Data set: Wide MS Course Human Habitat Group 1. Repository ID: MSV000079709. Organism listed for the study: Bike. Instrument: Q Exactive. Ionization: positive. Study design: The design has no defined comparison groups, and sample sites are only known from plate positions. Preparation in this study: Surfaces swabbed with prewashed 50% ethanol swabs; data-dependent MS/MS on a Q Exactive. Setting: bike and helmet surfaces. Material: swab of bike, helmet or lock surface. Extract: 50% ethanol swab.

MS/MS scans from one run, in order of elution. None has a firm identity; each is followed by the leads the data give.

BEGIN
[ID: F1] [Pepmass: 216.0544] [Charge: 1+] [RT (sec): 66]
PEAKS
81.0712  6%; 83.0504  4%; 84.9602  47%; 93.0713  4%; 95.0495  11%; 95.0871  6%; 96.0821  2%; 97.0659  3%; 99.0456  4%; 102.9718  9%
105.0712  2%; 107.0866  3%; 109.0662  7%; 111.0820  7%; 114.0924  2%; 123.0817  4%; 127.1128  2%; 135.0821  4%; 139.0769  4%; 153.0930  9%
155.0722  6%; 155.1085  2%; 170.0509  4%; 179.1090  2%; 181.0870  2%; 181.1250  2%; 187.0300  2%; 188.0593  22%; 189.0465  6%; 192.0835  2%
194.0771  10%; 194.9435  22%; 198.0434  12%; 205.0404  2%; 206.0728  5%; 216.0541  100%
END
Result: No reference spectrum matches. No formula scored well. Mass differences fit H2O to 198.0434, CO to 188.0593. Small ions: 95.0495 C6H7O+.

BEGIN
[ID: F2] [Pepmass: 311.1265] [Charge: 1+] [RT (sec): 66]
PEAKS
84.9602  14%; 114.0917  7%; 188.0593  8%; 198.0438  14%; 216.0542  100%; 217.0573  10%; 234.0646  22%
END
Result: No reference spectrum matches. Tentative formulas, best first: C14H20ClN4O2+, score 0.09. Small ions: 114.0917 C6H12NO+.

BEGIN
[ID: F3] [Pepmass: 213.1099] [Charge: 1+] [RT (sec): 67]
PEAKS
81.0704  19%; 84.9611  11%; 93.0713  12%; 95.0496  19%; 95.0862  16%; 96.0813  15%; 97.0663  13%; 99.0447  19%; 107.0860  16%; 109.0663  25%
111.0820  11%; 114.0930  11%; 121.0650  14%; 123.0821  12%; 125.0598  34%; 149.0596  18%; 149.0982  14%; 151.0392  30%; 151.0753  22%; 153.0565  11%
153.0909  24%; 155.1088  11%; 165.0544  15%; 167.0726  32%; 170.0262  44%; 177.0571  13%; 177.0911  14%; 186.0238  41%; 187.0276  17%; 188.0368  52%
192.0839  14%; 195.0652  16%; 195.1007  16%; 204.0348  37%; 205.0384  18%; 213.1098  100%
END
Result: Tentative composition C9H18NaO4+. Much of the strong signal is not assigned to this ion.

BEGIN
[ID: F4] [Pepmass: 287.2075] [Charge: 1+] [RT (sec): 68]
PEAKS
81.0713  3%; 85.0298  3%; 95.0504  3%; 95.0869  3%; 99.0453  3%; 111.0453  3%; 114.0954  3%; 114.1041  13%; 116.0718  3%; 123.0442  12% (C7H7O2+)
127.0407  9%; 130.0974  17% (C5H12N3O+); 135.0441  18% (C8H7O2+); 139.0410  13%; 143.1193  3%; 151.0399  3% (C8H7O3+); 158.0942  9%; 163.0408  3%; 171.1159  3%; 182.1538  47% (C11H20NO+)
183.1598  8%; 184.1696  21% (C11H22NO+); 185.0496  3%; 203.0610  3%; 213.1121  3%; 226.1940  3%; 228.1593  17% (C12H22NO3+ loss of CH5N3); 230.0845  7%; 237.9105  3%; 241.0785  9%
252.1741  3%; 259.0881  3%; 261.0573  3%; 270.1854  9%; 271.1239  10%; 287.2071  100% (C13H27N4O3+ (precursor))
END
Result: Tentative composition C13H27N4O3+.

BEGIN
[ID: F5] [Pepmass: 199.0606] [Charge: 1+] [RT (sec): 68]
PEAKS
79.0556  4%; 81.0705  6% (C6H9+); 83.0497  5% (C5H7O+); 84.9603  14%; 93.0703  12% (C7H9+); 95.0496  42% (C6H7O+); 95.0860  4%; 97.0662  5%; 99.0444  13% (C5H7O2+); 99.0820  5%
100.0761  6%; 107.0494  6% (C7H7O+ loss of C2H4O4); 107.0859  8%; 109.0651  8% (C7H9O+ loss of C2H2O4); 111.0447  5% (C6H7O2+ loss of C3H4O3); 111.0820  10%; 121.0666  5%; 123.0442  21% (C7H7O2+ loss of C2H4O3); 123.0821  5%; 127.0753  5% (C7H11O2+ loss of C2O3)
128.9510  10%; 135.0805  16%; 139.0755  10%; 140.0468  100% (C7H8O3+•); 141.0529  7%; 146.9614  7%; 153.0911  17%; 155.0701  31% (C8H11O3+ loss of CO2); 163.0753  8%; 181.0497  8% (C9H9O4+ loss of H2O)
181.0885  13%; 188.0595  6%; 194.9461  5%
END
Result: Tentatively Syringic acid, COc1cc(C(=O)O)cc(OC)c1O or a related isomer (C9H10O5, [M+H]+). Class: Benzene and substituted derivatives.
Structure candidates for C9H10O5 [M+H]+, most likely first: 33% Syringic acid, COc1cc(C(=O)O)cc(OC)c1O | 16% 3-Hydroxy-4,5-dimethoxybenzoic acid, COc1cc(C(=O)O)cc(O)c1OC | 51% not listed

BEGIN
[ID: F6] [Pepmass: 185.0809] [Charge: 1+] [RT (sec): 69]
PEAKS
79.0547  22% (C6H7+); 81.0704  37% (C6H9+); 83.0496  17% (C5H7O+); 84.9601  25%; 85.0290  18% (C4H5O2+); 85.0653  54% (C5H9O+); 93.0702  27% (C7H9+ loss of C2H4O4); 95.0505  21%; 95.0859  41% (C7H11+ loss of C2H2O4); 97.0653  44% (C6H9O+ loss of C3H4O3)
105.9352  19%; 107.0858  27% (C8H11+ loss of CH2O4); 109.0651  64% (C7H9O+ loss of C2H4O3); 111.0806  43% (C7H11O+ loss of C2H2O3); 117.9813  19%; 121.0649  37% (C8H9O+ loss of CH2O2 + H2O); 121.1013  18%; 123.0806  44%; 123.9454  25%; 125.0599  100% (C7H9O2+ loss of C2H4O2)
125.0962  24%; 128.1071  72%; 128.9510  21%; 139.0754  33% (C8H11O2+ loss of CH2O2); 141.0551  20% (C7H9O3+ loss of C2H4O); 141.0912  20% (C8H13O2+ loss of CO2); 149.0602  27% (C9H9O2+ loss of 2 H2O); 149.0962  20%; 151.0753  51%; 153.0547  46% (C8H9O3+ loss of CH4O)
163.9402  36%; 167.0701  34% (C9H11O3+ loss of H2O); 167.1065  35%; 169.0857  19%; 181.9507  26%; 185.0809  36% (C9H13O4+ (precursor))
END
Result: C9H13O4+; most likely C9H12O4 as [M+H]+. No structure assigned.

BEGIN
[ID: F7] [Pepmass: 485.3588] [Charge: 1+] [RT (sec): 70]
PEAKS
102.0917  79% (C5H12NO+); 123.1177  4% (C9H15+); 128.1078  6% (C7H14NO+); 184.1697  39% (C11H22NO+ (*C1CC(C)(C)N(CCO)C(C)(C)C1)); 302.2008  12%; 385.2734  4% (C25H37O3+); 485.3581  100% (C26H49N2O6+ (precursor))
END
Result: Likely CC1(C)CC(OC(=O)CCC(=O)OC2CC(C)(C)N(CCO)C(C)(C)C2)CC(C)(C)N1CCO (C26H48N2O6, [M+H]+). Class: Piperidines.
Structure candidates for C26H48N2O6 [M+H]+, most likely first: 71% CC1(C)CC(OC(=O)CCC(=O)OC2CC(C)(C)N(CCO)C(C)(C)C2)CC(C)(C)N1CCO | 4% CCON1C(C)(C)CC(OC(=O)CCC(=O)OC2CC(C)(C)N(OCC)C(C)(C)C2)CC1(C)C | 25% not listed

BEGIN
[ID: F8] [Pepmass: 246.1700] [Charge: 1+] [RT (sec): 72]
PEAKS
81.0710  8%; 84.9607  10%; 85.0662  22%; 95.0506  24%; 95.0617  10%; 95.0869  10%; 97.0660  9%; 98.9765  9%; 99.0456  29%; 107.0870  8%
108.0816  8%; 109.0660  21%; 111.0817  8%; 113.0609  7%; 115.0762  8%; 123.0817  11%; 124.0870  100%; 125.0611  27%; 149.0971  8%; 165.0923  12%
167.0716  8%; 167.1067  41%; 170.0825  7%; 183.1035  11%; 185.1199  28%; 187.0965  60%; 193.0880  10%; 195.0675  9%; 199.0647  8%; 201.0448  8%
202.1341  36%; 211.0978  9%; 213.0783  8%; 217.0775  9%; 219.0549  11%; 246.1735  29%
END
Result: Tentative composition C12H24NO4+.

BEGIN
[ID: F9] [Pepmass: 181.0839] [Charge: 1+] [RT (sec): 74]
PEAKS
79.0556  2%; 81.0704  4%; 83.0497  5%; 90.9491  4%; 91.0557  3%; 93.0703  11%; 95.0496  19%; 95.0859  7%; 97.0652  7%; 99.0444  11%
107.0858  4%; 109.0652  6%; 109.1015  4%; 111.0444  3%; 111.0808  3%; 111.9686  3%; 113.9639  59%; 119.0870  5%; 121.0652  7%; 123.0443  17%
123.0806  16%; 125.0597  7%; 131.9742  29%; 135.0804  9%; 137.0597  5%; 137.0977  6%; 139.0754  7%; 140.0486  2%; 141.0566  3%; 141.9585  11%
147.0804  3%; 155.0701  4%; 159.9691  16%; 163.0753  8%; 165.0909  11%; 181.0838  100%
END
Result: Tentative composition C8H14NaO3+. The call may need more than this one scan.

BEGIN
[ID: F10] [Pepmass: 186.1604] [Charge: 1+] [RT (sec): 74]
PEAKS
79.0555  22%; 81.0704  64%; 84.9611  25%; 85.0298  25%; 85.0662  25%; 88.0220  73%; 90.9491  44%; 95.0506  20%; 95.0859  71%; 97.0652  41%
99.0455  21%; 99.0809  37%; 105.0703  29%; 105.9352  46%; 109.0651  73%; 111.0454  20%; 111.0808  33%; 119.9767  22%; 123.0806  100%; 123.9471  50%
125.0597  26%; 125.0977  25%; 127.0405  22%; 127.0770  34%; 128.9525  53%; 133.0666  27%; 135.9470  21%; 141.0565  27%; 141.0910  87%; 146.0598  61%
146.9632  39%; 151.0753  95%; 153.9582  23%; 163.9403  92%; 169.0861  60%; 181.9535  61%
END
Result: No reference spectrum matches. No formula scored well. Small ions: 111.0808 C7H11O+, 99.0809 C6H11O+, 97.0652 C6H9O+, 95.0859 C7H11+, 81.0704 C6H9+.

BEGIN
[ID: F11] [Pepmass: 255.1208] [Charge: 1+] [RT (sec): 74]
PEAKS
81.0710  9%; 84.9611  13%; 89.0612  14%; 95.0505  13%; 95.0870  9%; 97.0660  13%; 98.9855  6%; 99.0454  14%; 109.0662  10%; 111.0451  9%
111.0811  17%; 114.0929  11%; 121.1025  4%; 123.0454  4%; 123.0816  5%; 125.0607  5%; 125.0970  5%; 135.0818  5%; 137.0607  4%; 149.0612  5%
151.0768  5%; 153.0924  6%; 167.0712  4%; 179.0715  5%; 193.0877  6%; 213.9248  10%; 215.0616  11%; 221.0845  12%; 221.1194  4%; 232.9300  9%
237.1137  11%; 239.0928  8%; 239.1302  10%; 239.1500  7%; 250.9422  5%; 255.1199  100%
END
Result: Tentative composition C11H20NaO5+. The call may need more than this one scan.

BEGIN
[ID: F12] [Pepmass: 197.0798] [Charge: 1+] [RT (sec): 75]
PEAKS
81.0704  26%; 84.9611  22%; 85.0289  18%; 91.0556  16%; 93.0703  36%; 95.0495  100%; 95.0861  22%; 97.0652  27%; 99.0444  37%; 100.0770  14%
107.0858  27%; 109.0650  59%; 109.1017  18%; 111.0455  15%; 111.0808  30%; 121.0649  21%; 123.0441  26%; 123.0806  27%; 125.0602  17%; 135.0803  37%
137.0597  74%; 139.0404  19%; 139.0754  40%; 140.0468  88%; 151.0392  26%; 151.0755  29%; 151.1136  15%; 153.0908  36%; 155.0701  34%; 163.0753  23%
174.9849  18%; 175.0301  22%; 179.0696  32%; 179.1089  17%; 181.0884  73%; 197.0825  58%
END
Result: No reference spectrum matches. No formula scored well. Mass differences fit H2O to 179.0696, C2H2O to 155.0701, CO2 to 153.0908, C2H4O2 to 137.0597. Small ions: 155.0701 C8H11O3+, 125.0602 C7H9O2+, 123.0441 C7H7O2+, 121.0649 C8H9O+, 111.0808 C7H11O+, 109.1017 C8H13+, 109.0650 C7H9O+, 107.0858 C8H11+, 99.0444 C5H7O2+, 97.0652 C6H9O+, 95.0861 C7H11+, 95.0495 C6H7O+, 93.0703 C7H9+, 85.0289 C4H5O2+, 81.0704 C6H9+.

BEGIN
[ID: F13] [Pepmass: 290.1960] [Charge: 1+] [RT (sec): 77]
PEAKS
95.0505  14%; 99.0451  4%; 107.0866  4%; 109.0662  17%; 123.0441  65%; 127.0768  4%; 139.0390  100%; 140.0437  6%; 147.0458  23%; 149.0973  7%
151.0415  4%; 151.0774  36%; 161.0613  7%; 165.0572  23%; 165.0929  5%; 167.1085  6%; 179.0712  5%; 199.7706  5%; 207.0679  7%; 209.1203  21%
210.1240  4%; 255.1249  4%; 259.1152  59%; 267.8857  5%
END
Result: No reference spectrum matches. No formula scored well.

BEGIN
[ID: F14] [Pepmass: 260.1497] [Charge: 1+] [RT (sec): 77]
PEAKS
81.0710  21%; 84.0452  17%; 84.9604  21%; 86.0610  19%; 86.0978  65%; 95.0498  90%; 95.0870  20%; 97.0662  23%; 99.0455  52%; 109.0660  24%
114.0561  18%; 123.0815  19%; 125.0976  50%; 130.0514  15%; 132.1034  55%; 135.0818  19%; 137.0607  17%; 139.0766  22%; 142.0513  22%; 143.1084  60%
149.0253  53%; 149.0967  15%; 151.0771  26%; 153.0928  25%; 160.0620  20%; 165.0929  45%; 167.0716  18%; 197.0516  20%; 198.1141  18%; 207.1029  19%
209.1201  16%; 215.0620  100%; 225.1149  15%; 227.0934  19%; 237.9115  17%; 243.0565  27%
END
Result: Tentative composition C12H22NO5+. This scan alone may not settle the call.

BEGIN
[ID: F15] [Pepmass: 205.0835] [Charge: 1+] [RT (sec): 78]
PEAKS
93.0709  4% (C7H9+); 95.0507  8%; 95.0865  4% (C7H11+); 107.0864  4% (C8H11+ loss of C2H3NaO3); 109.0664  6%; 119.0869  5%; 123.0809  8%; 135.0818  5%; 146.0599  18%; 147.0416  79% (C7H8NaO2+ loss of C3H6O)
147.0822  8%; 148.0470  6%; 149.0962  19%; 151.0390  9%; 151.0770  7%; 161.0983  5%; 169.0882  7%; 178.0497  15%; 188.0704  32%; 189.0763  4%
205.0834  100% (C10H14NaO3+ (precursor))
END
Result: C10H14NaO3+; most likely C10H14O3 as [M+Na]+. No structure assigned. This scan alone may not settle the call.

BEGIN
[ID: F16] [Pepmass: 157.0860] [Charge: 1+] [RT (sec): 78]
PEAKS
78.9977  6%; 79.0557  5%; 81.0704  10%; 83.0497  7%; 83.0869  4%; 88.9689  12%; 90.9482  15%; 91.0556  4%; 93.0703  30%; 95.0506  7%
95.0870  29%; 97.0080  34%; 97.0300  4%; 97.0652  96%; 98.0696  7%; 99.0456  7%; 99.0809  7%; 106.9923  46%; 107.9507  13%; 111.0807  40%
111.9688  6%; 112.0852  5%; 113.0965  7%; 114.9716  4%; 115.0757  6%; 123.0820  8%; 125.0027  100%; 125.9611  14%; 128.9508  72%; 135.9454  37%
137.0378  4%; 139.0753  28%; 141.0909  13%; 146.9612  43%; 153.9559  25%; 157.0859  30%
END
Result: C8H13O3+; most likely C8H12O3 as [M+H]+. No structure assigned. Much of the strong signal is not assigned to this ion.
